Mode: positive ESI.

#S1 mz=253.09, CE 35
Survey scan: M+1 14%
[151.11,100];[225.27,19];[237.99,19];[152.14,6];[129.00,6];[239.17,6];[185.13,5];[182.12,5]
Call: Tentative composition C16H13O3+. This spectrum alone may not be enough to confirm it. Retention time: 2193 s.

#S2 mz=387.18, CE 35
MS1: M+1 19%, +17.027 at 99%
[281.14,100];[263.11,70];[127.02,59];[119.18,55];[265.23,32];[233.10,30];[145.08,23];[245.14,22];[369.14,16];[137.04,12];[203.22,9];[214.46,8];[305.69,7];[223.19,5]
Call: Tentative composition C22H27O6+. This spectrum alone may not be enough to confirm it. Retention time: 2194 s.

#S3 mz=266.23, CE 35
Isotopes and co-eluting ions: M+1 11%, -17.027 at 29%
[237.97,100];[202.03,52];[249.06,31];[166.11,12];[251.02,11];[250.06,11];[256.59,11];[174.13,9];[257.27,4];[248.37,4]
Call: Tentative composition C13H32NO4+. This spectrum alone may not be enough to confirm it. Retention time: 2195 s.
